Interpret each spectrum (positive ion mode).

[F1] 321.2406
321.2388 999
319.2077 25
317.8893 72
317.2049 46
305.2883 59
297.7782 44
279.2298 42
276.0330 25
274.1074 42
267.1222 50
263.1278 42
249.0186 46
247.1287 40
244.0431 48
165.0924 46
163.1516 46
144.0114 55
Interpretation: Ion formula probably C20H33O3+. This scan alone may not settle the call. Retention 377 s.

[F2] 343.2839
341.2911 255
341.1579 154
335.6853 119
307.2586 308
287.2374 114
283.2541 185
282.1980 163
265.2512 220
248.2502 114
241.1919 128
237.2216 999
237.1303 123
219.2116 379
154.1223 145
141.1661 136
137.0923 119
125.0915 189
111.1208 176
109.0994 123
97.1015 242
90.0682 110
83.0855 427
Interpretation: Fragments: 237.2216 C16H29O+, 83.0855 C6H11+. Ion formula probably C20H39O4+. Retention 385 s.

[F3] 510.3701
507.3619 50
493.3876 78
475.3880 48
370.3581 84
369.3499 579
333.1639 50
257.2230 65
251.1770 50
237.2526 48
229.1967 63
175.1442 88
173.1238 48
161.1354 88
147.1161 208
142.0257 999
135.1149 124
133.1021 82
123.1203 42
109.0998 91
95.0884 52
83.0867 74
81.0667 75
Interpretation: Tentatively CC(C)CCCC(C)C1CCC2C3CC=C4CC(OP(=O)(O)OCCN)CCC4(C)C3CCC12C or a related isomer (C29H52NO4P, [M+H]+). This scan alone may not settle the call. Retention 371 s.
Ranked candidates: CC(C)CCCC(C)C1CCC2C3CC=C4CC(OP(=O)(O)OCCN)CCC4(C)C3CCC12C as [M+H]+ (19%); CC(C)CCCC(C)C1CCC2C3CC=C4CC(OP5(=O)OCCO5)CCC4(C)C3CCC12C as [M+NH4]+ (5%); not listed (76%)

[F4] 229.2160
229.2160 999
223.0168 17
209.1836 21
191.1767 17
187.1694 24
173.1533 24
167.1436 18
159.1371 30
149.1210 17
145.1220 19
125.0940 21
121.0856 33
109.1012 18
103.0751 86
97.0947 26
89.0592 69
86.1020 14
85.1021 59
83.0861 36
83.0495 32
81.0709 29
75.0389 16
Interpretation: Peaks explained: 159.1371 C9H19O2+, 103.0751 C5H11O2+, 83.0861 C6H11+, 83.0495 C5H7O+. Composition C14H29O2+; not identified further. Retention 362 s.

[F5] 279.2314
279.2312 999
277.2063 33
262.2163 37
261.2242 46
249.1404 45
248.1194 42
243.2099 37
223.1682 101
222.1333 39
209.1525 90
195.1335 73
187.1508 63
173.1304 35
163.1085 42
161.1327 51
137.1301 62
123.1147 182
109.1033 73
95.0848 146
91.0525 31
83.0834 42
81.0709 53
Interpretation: Peaks explained: 223.1682 C14H23O2+, 209.1525 C13H21O2+, 95.0848 C7H11+. Composition C18H31O2+; not identified further. Retention 360 s.

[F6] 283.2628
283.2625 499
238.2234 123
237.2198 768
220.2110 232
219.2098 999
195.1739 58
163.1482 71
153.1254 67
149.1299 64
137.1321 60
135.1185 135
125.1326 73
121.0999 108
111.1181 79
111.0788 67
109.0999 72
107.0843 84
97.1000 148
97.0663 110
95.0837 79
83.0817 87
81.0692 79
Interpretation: Fragments: 237.2198 C16H29O+, 219.2098 C16H27+, 97.1000 C7H13+. C18H35O2+; most likely C18H34O2 as [M+H]+. No structure assigned. Likely class: Fatty Acyls. Retention 365 s.

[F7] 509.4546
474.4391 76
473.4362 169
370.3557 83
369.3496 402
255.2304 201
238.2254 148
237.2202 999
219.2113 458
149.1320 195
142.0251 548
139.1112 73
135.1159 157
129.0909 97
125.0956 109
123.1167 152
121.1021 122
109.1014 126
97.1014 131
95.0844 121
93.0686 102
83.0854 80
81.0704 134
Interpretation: Fragments: 255.2304 C16H31O2+, 237.2202 C16H29O+, 149.1320 C11H17+. Ion formula probably C32H61O4+. Retention 374 s.

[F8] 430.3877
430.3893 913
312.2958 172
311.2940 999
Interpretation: Composition C25H52NO4+; not identified further. This scan alone may not settle the call. Retention 356 s.
Ranked candidates for C25H52NO4 [M]+: bis(2-hydroxyethyl)-methyl-(2-octadecanoyloxyethyl)azanium, CCCCCCCCCCCCCCCCCC(=O)OCC[N+](C)(CCO)CCO (35%); not listed (65%)

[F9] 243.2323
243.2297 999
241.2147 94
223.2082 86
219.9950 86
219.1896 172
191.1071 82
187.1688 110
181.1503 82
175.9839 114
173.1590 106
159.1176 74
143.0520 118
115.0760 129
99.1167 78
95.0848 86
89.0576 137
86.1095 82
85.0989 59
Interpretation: Composition C15H31O2+; not identified further. This scan alone may not settle the call. Retention 380 s.

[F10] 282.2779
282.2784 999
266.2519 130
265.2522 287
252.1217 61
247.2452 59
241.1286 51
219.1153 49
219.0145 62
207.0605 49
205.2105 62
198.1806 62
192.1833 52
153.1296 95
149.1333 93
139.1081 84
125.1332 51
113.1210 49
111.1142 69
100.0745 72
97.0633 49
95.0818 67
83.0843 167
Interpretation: Fragments: 265.2522 C18H33O+, 100.0745 C5H10NO+, 83.0843 C6H11+. Composition C18H36NO+; not identified further. Retention 383 s.

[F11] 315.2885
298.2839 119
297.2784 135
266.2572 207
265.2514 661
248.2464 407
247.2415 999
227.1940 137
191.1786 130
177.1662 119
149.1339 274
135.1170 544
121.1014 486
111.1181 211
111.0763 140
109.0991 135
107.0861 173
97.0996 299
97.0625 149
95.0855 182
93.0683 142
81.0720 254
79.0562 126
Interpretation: Composition C19H39O3+; not identified further. Another ion of the same compound would help confirm this. Retention 392 s.

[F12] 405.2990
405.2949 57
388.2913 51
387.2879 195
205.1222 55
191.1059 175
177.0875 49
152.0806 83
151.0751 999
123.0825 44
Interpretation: Main product ions: 387.2879 C25H39O3+, 191.1059 C12H15O2+, 151.0751 C9H11O2+. [M+H]+ of C25H40O4; probably 11'-Carboxy-gamma-chromanol, Cc1c(O)cc2c(c1C)OC(C)(CCCC(C)CCCC(C)CCC(=O)O)CC2 or a near isomer. Likely class: Prenol lipids. Retention 354 s.
Ranked candidates for C25H40O4 [M+H]+: 11'-Carboxy-gamma-chromanol, Cc1c(O)cc2c(c1C)OC(C)(CCCC(C)CCCC(C)CCC(=O)O)CC2 (70%); not listed (30%)

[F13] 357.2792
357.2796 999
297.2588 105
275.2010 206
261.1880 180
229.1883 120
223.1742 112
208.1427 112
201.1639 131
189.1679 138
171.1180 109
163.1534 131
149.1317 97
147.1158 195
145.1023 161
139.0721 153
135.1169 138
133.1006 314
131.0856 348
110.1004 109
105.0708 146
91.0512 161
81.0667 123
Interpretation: Fragment formulas: 133.1006 C10H13+, 131.0856 C10H11+. Ion formula probably C24H37O2+. Retention 387 s.

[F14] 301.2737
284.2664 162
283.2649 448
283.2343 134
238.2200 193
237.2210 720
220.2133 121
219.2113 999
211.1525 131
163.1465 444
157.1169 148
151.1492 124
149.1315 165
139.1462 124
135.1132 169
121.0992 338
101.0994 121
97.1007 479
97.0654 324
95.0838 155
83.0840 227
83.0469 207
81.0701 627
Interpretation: Peaks explained: 237.2210 C16H29O+, 163.1465 C12H19+, 149.1315 C11H17+, 97.1007 C7H13+, 97.0654 C6H9O+, 81.0701 C6H9+. Composition C18H37O3+; not identified further. Retention 365 s.

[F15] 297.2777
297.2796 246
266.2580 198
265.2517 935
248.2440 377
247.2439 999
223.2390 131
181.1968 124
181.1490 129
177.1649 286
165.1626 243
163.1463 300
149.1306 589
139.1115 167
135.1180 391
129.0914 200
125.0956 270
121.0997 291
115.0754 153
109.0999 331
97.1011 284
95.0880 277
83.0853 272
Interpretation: Main product ions: 265.2517 C18H33O+, 109.0999 C8H13+. Composition C19H37O2+; not identified further. Retention 390 s.

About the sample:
Organism: Homo sapiens
Instrument: maXis
Extract: methanol-water (1:1)
Clinical group: healthy
Material: feces
Method: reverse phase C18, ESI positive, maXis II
Title: twin study
MassIVE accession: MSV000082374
